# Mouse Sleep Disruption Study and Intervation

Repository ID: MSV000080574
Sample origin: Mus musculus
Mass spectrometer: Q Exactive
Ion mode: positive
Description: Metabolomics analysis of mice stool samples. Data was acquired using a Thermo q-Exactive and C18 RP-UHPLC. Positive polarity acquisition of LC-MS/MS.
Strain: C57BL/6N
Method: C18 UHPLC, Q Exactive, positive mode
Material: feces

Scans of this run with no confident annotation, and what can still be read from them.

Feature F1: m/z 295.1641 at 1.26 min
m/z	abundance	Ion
295.1651	0.04	C15H23N2O4+ precursor
277.1180	0.03
231.1127	0.04
182.0812	0.12	C9H12NO3+ (loss of C6H11NO)
166.0865	0.07	C9H12NO2+ (loss of C6H11NO2)
165.0547	0.05	C9H9O3+ (loss of C6H14N2O)
136.0758	0.10	C8H10NO+ (loss of C7H13NO3)
120.0808	0.10
87.0999	0.05
86.0965	1.00	C5H12N+
84.0809	0.03
84.0445	0.04	C4H6NO+
72.0811	0.03
70.0654	0.04
Annotation?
[M+H]+ of C15H22N2O4; a weak lead is H-Leu-Tyr-OH, CC(C)CC(N)C(=O)NC(Cc1ccc(O)cc1)C(=O)O or something close to it. Class: Carboxylic acids and derivatives.
Structure candidates for C15H22N2O4 [M+H]+, most likely first: 56% H-Leu-Tyr-OH, CC(C)CC(N)C(=O)NC(Cc1ccc(O)cc1)C(=O)O; 11% Ile-Tyr, CCC(C)C(N)C(=O)NC(Cc1ccc(O)cc1)C(=O)O; 33% other

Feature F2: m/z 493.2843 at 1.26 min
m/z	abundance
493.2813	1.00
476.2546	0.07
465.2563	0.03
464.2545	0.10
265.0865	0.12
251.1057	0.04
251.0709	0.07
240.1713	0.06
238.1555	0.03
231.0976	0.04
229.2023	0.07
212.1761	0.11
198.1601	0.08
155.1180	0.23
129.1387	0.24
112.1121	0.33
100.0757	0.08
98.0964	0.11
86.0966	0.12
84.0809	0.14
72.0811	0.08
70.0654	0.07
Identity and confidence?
Tentative formulas, best first: C33H37N2O2+ (score 0.58, explains 93%); C25H41N4O4S+ (score 0.42, explains 97%). If right, neutral C33H36N2O2, [M+H]+. Assuming C33H37N2O2+: peaks explained: 476.2546 C33H34NO2+, 464.2545 C32H34NO2+, 251.1057 C17H15O2+, 155.1180 C8H15N2O+, 129.1387 C7H17N2+, 112.1121 C7H14N+, 100.0757 C5H10NO+, 98.0964 C6H12N+, 86.0966 C5H12N+, 84.0809 C5H10N+, 72.0811 C4H10N+, 70.0654 C4H8N+.

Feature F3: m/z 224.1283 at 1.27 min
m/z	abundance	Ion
224.1284	1.00	C12H18NO3+ precursor
200.9723	0.19
197.1283	0.17
179.1186	0.06
177.9560	0.14
165.0547	0.43	C9H9O3+ (loss of C3H9N)
161.1075	0.76
159.9695	0.09
157.0606	0.05
156.9846	0.08
155.9748	0.19
141.9584	0.09
137.9638	0.07
134.0965	0.66	C9H12N+ (loss of C3H6O3)
130.0864	0.06	C6H12NO2+ (loss of C6H6O)
121.0648	0.22	C8H9O+ (loss of C4H9NO2)
113.9637	0.12
93.0700	0.33	C7H9+ (loss of C5H9NO3)
84.0809	0.13	C5H10N+ (loss of C7H8O3)
79.0544	0.10	C6H7+ (loss of C6H11NO3)
60.0813	0.08	C3H10N+ (loss of C9H8O3)
58.0656	0.14	C3H8N+ (loss of C9H10O3)
Which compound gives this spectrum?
Best ion formula, uncertain: C12H18NO3+. A better scan would help confirm this.

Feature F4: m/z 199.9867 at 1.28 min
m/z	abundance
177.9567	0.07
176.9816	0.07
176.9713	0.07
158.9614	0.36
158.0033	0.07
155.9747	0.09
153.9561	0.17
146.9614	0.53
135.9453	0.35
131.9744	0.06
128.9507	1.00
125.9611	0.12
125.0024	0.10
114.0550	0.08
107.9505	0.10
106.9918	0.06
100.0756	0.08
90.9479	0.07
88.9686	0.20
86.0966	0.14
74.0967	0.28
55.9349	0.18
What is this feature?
Likely inorganic or metal-containing ion.

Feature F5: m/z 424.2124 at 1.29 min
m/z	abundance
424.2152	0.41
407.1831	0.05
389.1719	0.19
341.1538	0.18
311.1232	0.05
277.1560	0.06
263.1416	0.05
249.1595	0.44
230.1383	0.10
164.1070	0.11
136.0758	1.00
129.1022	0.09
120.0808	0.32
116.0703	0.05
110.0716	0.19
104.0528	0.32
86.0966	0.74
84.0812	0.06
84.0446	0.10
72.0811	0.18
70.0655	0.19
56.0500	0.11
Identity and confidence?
Small ions: 86.0966 C5H12N+, 84.0812 C5H10N+, 84.0446 C4H6NO+, 72.0811 C4H10N+, 70.0655 C4H8N+, 56.0500 C3H6N+. Commonly read as 86.0966 (leucine or isoleucine immonium), 70.0655 (proline immonium), though other structures fit. Tentative formulas, best first: C17H34N3O7S+ (score 0.23, explains 97%).

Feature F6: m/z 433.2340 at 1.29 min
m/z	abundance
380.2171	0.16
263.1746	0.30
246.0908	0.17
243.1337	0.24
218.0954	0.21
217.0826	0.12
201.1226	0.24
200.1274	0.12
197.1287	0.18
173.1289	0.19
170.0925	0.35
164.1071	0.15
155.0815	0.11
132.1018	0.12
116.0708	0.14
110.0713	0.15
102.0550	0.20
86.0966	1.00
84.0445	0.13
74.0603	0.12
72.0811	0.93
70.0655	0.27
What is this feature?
Small ions: 116.0708 C5H10NO2+, 102.0550 C4H8NO2+, 86.0966 C5H12N+, 84.0445 C4H6NO+, 74.0603 C3H8NO+, 72.0811 C4H10N+, 70.0655 C4H8N+. Commonly read as 86.0966 (leucine or isoleucine immonium), 70.0655 (proline immonium), though other structures fit. Tentative formulas, best first: C23H33N2O6+ (score 0.22, explains 92%).

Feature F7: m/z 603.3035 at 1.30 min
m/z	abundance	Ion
357.1776	0.46
339.1688	0.16	C15H23N4O5+
304.9598	0.08
280.1177	0.08
258.1079	0.17	C10H16N3O5+
241.0822	0.11
240.0989	0.09	C10H14N3O4+
212.1039	0.11	C9H14N3O3+
211.1072	0.11	C10H15N2O3+
201.1235	0.34	C9H17N2O3+
187.0712	0.08
186.0868	0.10	C7H12N3O3+
183.1131	0.60	C9H15N2O2+
129.0657	0.12	C5H9N2O2+
118.0864	0.44	C5H12NO2+
113.8445	0.08
102.0552	0.12	C4H8NO2+
101.0709	1.00	C4H9N2O+
86.0966	0.80	C5H12N+
84.0444	0.58	C4H6NO+
72.0811	0.71	C4H10N+
70.0655	0.44	C4H8N+
Which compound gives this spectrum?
Ion C25H43N6O11+, likely [M+H]+ of C25H42N6O11; structure open. A better scan would help confirm this.

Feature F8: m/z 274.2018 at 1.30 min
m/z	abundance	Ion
274.2012	1.00	C14H28NO4+ precursor
256.1907	0.28	C14H26NO3+ (loss of H2O)
250.9379	0.12
238.1800	0.13	C14H24NO2+ (loss of 2 H2O)
232.9280	0.31
220.1705	0.03	C14H22NO+ (loss of 3 H2O)
215.0525	0.09
214.9174	0.07
204.9334	0.07
196.1696	0.07	C12H22NO+ (loss of C2H6O3)
194.1906	0.06	C13H24N+ (loss of CH4O4)
158.9279	0.03
132.1018	0.11	C6H14NO2+ (loss of C8H14O2)
129.1022	0.03
120.0809	0.07
115.0865	0.03
100.0758	0.06	C5H10NO+ (loss of C9H18O3)
86.0965	0.26	C5H12N+ (loss of C9H16O4)
84.9600	0.09
84.0809	0.16	C5H10N+ (loss of C9H18O4)
72.0810	0.15	C4H10N+
70.0655	0.11	C4H8N+
Identity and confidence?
Ion C14H28NO4+, likely [M+H]+ of C14H27NO4; structure open.

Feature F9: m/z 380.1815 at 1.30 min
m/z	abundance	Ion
281.1125	0.08	C13H17N2O5+ (loss of C5H9NO)
247.1441	0.13	C14H19N2O2+ (loss of C4H7NO4)
220.1528	0.05
219.1493	0.46	C13H19N2O+ (loss of C5H7NO5)
216.0986	0.03
177.1026	0.04	C10H13N2O+
166.0857	0.02
159.0763	0.03
129.1022	0.03
121.0842	0.08
120.0808	1.00
110.0713	0.03
86.0965	0.09	C5H12N+
84.0810	0.03
84.0445	0.04	C4H6NO+
74.0603	0.05	C3H8NO+
73.0845	0.03
72.0811	0.53	C4H10N+
70.0655	0.07	C4H8N+
Annotation?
[M+H]+ of C18H25N3O6; a weak lead is Val-Phe-Asp, CC(C)C(N)C(=O)NC(Cc1ccccc1)C(=O)NC(CC(=O)O)C(=O)O or something close to it. Class: Polypeptides.
Structure candidates for C18H25N3O6 [M+H]+, most likely first: 63% Val-Phe-Asp, CC(C)C(N)C(=O)NC(Cc1ccccc1)C(=O)NC(CC(=O)O)C(=O)O; 37% other

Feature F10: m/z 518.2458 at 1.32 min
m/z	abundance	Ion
316.1139	0.11	C12H18N3O7+
300.1532	0.07
245.0764	0.18	C9H13N2O6+
229.1190	0.08	C10H17N2O4+
201.1232	0.19	C9H17N2O3+
201.0875	0.08	C8H13N2O4+
187.1077	0.08	C8H15N2O3+
187.0713	0.24	C7H11N2O4+
185.1650	0.09	C10H21N2O+
185.1277	0.07	C9H17N2O2+
159.0771	0.17	C6H11N2O3+
147.0764	0.07	C5H11N2O3+
143.1181	0.08	C7H15N2O+
140.0685	0.07
130.0650	0.12	C9H8N+
129.0651	0.16	C5H9N2O2+
102.0550	0.21	C4H8NO2+
101.0711	0.11	C4H9N2O+
86.0965	1.00	C5H12N+
84.0445	0.23	C4H6NO+
72.0810	0.63	C4H10N+
70.0655	0.30	C4H8N+
What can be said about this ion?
Best ion formula, uncertain: C21H36N5O10+.

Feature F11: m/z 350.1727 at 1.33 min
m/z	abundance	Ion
251.1058	0.14	C9H19N2O4S+ (loss of C5H9NO)
246.1239	0.42	C13H16N3O2+ (loss of CH12O3S)
233.0957	0.27	C9H17N2O3S+ (loss of C5H11NO2)
205.0998	0.69	C8H17N2O2S+ (loss of C6H11NO3)
187.0869	0.29	C11H11N2O+ (loss of C3H17NO4S)
173.1290	0.36	C8H17N2O2+ (loss of C6H11NO3S)
166.0864	0.26	C9H12NO2+ (loss of C5H16N2O3S)
157.0973	0.87	C7H13N2O2+ (loss of C7H15NO3S)
132.0819	0.23	C9H10N+
120.0807	0.58
115.0501	0.27	C4H7N2O2+
110.0712	0.37	C5H8N3+
104.0528	0.31	C4H10NS+
101.0709	0.42	C4H9N2O+
90.9766	0.32
86.0965	1.00	C5H12N+
84.0809	0.37	C5H10N+
84.0444	0.28	C4H6NO+
74.0604	0.39	C3H8NO+
72.0811	0.93	C4H10N+
70.0655	0.75	C4H8N+
60.0448	0.14	C2H6NO+
Identity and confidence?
Ion C14H28N3O5S+, likely [M+H]+ of C14H27N3O5S; structure open.
Structure candidates for C14H27N3O5S [M+H]+, most likely first: 16% Val-Thr-Met, CSCCC(NC(=O)C(NC(=O)C(N)C(C)C)C(C)O)C(=O)O; 84% other

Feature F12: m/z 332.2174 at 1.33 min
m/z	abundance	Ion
268.1907	0.03
228.1785	0.03
227.1759	0.13	C12H23N2O2+ (loss of C3H7NO3)
219.1336	0.06	C9H19N2O4+ (loss of C6H11NO)
215.1033	0.03
201.1237	0.03
200.1834	0.05
199.1803	0.44	C11H23N2O+ (loss of C4H7NO4)
187.1083	0.04
150.0630	0.02
149.0598	0.34	C9H9O2+ (loss of C6H21N3O3)
136.0758	0.02
130.0862	0.12	C6H12NO2+
116.0706	0.02
110.0714	0.03
106.0501	0.02
105.0334	0.02
87.0997	0.07
86.0965	1.00	C5H12N+
84.0808	0.12	C5H10N+
72.0811	0.14	C4H10N+
70.0655	0.06	C4H8N+
What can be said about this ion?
[M+H]+ of C15H29N3O5; a weak lead is Leu-Ile-Ser, CCC(C)C(NC(=O)C(N)CC(C)C)C(=O)NC(CO)C(=O)O or something close to it.
Structure candidates for C15H29N3O5 [M+H]+, most likely first: 15% Leu-Leu-Ser, CC(C)CC(N)C(=O)NC(CC(C)C)C(=O)NC(CO)C(=O)O; 7% Ile-Leu-Ser, CCC(C)C(N)C(=O)NC(CC(C)C)C(=O)NC(CO)C(=O)O; 6% Leu-Ile-Ser, CCC(C)C(NC(=O)C(N)CC(C)C)C(=O)NC(CO)C(=O)O; 72% other

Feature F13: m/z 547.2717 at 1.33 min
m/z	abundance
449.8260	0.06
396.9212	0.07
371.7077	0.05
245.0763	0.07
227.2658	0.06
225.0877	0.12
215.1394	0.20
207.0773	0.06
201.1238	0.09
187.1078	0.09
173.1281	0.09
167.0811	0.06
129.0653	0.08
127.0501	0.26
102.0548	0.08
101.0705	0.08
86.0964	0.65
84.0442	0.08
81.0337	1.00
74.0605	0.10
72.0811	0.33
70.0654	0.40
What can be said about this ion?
Small ions: 102.0548 C4H8NO2+, 101.0705 C4H9N2O+, 86.0964 C5H12N+, 84.0442 C4H6NO+, 74.0605 C3H8NO+, 72.0811 C4H10N+, 70.0654 C4H8N+. Commonly read as 86.0964 (leucine or isoleucine immonium), 70.0654 (proline immonium), though other structures fit.

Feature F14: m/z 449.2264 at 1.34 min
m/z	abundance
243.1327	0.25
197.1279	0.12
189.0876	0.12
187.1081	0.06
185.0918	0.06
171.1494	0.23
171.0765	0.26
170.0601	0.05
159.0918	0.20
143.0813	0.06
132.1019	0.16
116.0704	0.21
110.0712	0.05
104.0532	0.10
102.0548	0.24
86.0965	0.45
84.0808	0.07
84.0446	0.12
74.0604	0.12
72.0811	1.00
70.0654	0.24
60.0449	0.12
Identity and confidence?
Small ions: 116.0704 C5H10NO2+, 102.0548 C4H8NO2+, 86.0965 C5H12N+, 84.0808 C5H10N+, 84.0446 C4H6NO+, 74.0604 C3H8NO+, 72.0811 C4H10N+, 70.0654 C4H8N+, 60.0449 C2H6NO+. Commonly read as 86.0965 (leucine or isoleucine immonium), 70.0654 (proline immonium), though other structures fit. Tentative formulas, best first: C23H33N2O7+ (score 0.12, explains 96%).

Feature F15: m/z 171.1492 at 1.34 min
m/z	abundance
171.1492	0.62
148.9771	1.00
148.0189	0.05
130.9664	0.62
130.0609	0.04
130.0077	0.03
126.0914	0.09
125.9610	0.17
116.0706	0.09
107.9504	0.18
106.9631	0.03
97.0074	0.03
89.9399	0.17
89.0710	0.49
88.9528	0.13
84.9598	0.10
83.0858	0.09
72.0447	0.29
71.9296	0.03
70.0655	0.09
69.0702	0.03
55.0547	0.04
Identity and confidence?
Best ion formula, uncertain: C9H19N2O+. Some main peaks are unassigned, so the spectrum may be mixed.

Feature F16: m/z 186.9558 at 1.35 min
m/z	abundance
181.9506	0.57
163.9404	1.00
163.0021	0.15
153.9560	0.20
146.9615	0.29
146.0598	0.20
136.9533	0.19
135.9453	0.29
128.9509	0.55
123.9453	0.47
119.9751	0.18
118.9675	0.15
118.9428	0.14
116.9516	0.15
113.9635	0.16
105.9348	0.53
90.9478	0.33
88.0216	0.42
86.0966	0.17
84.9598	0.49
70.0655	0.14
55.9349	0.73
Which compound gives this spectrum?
Likely inorganic or metal-containing ion.

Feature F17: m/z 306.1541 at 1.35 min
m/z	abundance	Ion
263.1133	0.05	C11H19O7+ (loss of C2H5N)
156.0758	0.06
143.1176	0.05
136.0761	0.05	C8H10NO+ (loss of C5H14O6)
129.1020	0.05
127.0389	0.05	C6H7O3+ (loss of C7H17NO4)
120.0807	0.14
116.0706	0.73	C5H10NO2+ (loss of C8H14O5)
115.0386	0.07	C5H7O3+ (loss of C8H17NO4)
114.0910	0.19	C6H12NO+ (loss of C7H12O6)
110.0714	0.37
102.0914	0.41	C5H12NO+
97.0282	0.22	C5H5O2+
88.0391	0.05	C3H6NO2+
86.0965	0.72	C5H12N+
85.0284	0.06	C4H5O2+
84.0810	0.18	C5H10N+
84.0443	0.17	C4H6NO+
81.0334	0.08	C5H5O+
72.0811	0.44	C4H10N+
70.0655	1.00	C4H8N+
69.0337	0.08	C4H5O+
What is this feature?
Best ion formula, uncertain: C13H24NO7+. The call may need more than this one scan.

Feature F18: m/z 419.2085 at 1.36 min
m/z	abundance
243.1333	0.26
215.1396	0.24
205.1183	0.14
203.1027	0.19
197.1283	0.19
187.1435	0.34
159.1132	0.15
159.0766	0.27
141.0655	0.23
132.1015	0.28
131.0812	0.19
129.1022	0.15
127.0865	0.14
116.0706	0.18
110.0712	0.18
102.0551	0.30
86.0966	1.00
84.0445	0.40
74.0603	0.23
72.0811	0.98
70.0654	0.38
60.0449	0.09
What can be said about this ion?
Small ions: 116.0706 C5H10NO2+, 102.0551 C4H8NO2+, 86.0966 C5H12N+, 84.0445 C4H6NO+, 74.0603 C3H8NO+, 72.0811 C4H10N+, 70.0654 C4H8N+, 60.0449 C2H6NO+. Commonly read as 86.0966 (leucine or isoleucine immonium), 84.0445 (glutamate or glutamine fragment), 70.0654 (proline immonium), though other structures fit.

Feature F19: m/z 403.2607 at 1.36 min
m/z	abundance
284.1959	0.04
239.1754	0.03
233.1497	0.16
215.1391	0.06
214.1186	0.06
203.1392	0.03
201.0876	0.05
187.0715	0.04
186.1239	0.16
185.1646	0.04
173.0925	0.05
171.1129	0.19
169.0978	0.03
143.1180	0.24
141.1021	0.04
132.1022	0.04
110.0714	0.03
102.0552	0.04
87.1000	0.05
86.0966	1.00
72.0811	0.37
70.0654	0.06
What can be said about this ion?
Small ions: 86.0966 C5H12N+, 72.0811 C4H10N+, 70.0654 C4H8N+. Commonly read as 86.0966 (leucine or isoleucine immonium), though other structures fit. Tentative formulas, best first: C23H35N2O4+ (score 0.11, explains 96%).

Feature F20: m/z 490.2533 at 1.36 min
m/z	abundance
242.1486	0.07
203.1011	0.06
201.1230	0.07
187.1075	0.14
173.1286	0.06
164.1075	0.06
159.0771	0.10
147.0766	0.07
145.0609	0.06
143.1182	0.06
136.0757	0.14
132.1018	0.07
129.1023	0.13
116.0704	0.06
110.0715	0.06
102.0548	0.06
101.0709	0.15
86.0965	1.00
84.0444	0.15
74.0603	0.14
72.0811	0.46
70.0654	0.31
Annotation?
Small ions: 116.0704 C5H10NO2+, 102.0548 C4H8NO2+, 101.0709 C4H9N2O+, 86.0965 C5H12N+, 84.0444 C4H6NO+, 74.0603 C3H8NO+, 72.0811 C4H10N+, 70.0654 C4H8N+. Commonly read as 86.0965 (leucine or isoleucine immonium), 70.0654 (proline immonium), though other structures fit.

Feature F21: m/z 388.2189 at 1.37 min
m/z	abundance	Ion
215.1386	0.16	C10H19N2O3+ (loss of C6H11N3O3)
214.1188	0.22	C9H16N3O3+ (loss of C7H14N2O3)
201.0871	0.21	C8H13N2O4+ (loss of C8H17N3O2)
189.1225	0.14	C8H17N2O3+ (loss of C8H13N3O3)
187.1441	0.38	C9H19N2O2+
187.1081	0.21	C8H15N2O3+
186.1237	0.56	C8H16N3O2+
173.1285	0.12	C8H17N2O2+
173.0920	0.37	C7H13N2O3+
159.0767	0.12	C6H11N2O3+
143.1183	0.17	C7H15N2O+
141.1025	0.15	C7H13N2O+
132.1019	0.13	C6H14NO2+
129.1023	0.18	C6H13N2O+
116.0704	0.12	C5H10NO2+
110.0714	0.17	C5H8N3+
102.0550	0.20	C4H8NO2+
101.0711	0.12	C4H9N2O+
86.0965	0.92	C5H12N+
84.0808	0.12	C5H10N+
72.0811	1.00	C4H10N+
70.0655	0.44	C4H8N+
What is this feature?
Ion C16H30N5O6+, likely [M+H]+ of C16H29N5O6; structure open. A better scan would help confirm this.

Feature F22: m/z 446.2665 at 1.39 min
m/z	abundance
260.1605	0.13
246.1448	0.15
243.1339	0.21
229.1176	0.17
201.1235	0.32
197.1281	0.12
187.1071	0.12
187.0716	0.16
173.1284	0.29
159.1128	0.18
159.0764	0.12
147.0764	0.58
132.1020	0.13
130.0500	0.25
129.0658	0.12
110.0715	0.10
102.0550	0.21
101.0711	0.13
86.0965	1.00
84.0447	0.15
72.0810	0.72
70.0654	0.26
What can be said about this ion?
Small ions: 130.0500 C5H8NO3+, 102.0550 C4H8NO2+, 101.0711 C4H9N2O+, 86.0965 C5H12N+, 84.0447 C4H6NO+, 72.0810 C4H10N+, 70.0654 C4H8N+. Commonly read as 86.0965 (leucine or isoleucine immonium), 70.0654 (proline immonium), though other structures fit.
